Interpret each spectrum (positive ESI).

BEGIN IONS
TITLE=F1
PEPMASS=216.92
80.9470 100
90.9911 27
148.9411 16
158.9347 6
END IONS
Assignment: Likely inorganic or metal-containing ion. (p = 0.65). Observed at 1.8 min.

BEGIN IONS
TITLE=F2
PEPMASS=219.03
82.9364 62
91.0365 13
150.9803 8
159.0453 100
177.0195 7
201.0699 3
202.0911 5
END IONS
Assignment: Likely inorganic or metal-containing ion. This scan alone may not settle the call. (p = 0.78). Observed at 1.8 min.

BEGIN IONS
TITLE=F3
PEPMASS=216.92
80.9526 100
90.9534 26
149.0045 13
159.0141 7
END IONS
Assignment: Likely inorganic or metal-containing ion. (p = 0.65). Observed at 1.8 min.

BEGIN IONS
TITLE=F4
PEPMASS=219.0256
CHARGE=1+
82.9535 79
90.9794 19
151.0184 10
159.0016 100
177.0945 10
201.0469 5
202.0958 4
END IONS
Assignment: Likely inorganic or metal-containing ion. This scan alone may not settle the call. (p = 0.78). Observed at 1.9 min.

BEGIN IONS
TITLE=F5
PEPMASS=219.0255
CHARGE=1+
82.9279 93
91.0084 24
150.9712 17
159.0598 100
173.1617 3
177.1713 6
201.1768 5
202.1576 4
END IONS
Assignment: Likely inorganic or metal-containing ion. This scan alone may not settle the call. (p = 0.77). Observed at 1.9 min.

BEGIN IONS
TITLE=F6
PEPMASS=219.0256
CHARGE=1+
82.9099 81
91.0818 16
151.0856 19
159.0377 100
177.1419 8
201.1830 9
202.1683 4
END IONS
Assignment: Likely inorganic or metal-containing ion. This scan alone may not settle the call. (p = 0.78). Observed at 1.9 min.

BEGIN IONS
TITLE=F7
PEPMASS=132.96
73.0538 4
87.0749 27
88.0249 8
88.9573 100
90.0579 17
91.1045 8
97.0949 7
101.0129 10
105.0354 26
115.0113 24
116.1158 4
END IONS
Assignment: Likely inorganic or metal-containing ion. This scan alone may not settle the call. (p = 0.78). Observed at 3.5 min.

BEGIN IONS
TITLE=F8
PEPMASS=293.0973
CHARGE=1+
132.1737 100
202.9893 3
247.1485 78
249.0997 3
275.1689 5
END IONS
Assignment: Likely metal adduct ion. This scan alone may not settle the call. (p = 0.80). Observed at 3.6 min.

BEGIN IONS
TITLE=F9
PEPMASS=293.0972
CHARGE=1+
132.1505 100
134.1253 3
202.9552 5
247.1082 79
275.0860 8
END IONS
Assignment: Likely metal adduct ion. This scan alone may not settle the call. (p = 0.80). Observed at 3.6 min.

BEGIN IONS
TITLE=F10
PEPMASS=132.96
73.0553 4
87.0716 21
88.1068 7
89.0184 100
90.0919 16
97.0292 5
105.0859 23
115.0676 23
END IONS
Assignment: Likely inorganic or metal-containing ion. This scan alone may not settle the call. (p = 0.78). Observed at 3.6 min.

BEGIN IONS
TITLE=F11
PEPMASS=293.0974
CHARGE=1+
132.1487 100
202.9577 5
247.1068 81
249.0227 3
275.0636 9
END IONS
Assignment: Likely metal adduct ion. This scan alone may not settle the call. (p = 0.80). Observed at 3.6 min.

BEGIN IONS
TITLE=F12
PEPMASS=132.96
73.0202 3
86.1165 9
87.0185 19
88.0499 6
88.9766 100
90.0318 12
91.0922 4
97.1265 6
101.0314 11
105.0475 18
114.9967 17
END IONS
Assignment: Likely inorganic or metal-containing ion. This scan alone may not settle the call. (p = 0.78). Observed at 3.6 min.

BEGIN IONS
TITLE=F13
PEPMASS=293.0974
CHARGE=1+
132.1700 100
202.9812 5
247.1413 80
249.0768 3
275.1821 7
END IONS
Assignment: Likely metal adduct ion. This scan alone may not settle the call. (p = 0.80). Observed at 3.7 min.

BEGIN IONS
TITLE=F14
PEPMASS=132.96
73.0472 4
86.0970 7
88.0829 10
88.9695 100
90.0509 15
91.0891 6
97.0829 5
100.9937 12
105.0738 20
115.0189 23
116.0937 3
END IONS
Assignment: Likely inorganic or metal-containing ion. This scan alone may not settle the call. (p = 0.78). Observed at 3.7 min.

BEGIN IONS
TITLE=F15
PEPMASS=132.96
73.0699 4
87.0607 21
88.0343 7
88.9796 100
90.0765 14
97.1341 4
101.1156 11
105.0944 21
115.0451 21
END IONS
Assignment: Likely inorganic or metal-containing ion. This scan alone may not settle the call. (p = 0.78). Observed at 3.7 min.

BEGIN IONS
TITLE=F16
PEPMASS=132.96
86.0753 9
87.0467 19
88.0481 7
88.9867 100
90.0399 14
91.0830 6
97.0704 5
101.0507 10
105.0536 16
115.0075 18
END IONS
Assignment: Likely inorganic or metal-containing ion. This scan alone may not settle the call. (p = 0.78). Observed at 3.7 min.

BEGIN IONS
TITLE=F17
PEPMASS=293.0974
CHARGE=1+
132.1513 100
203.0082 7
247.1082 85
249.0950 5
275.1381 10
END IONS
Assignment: Likely metal adduct ion. This scan alone may not settle the call. (p = 0.80). Observed at 3.7 min.

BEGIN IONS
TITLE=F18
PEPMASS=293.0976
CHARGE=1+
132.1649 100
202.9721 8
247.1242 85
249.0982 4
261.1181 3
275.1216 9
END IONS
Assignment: Likely metal adduct ion. This scan alone may not settle the call. (p = 0.79). Observed at 3.7 min.

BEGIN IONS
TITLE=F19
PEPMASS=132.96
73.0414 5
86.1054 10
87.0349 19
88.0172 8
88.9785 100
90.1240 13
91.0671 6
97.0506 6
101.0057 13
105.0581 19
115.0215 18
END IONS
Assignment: Likely inorganic or metal-containing ion. This scan alone may not settle the call. (p = 0.78). Observed at 3.7 min.

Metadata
MS platform: LTQ Orbitrap Velos (Thermo Scientific)
Run type: pooled QC
Data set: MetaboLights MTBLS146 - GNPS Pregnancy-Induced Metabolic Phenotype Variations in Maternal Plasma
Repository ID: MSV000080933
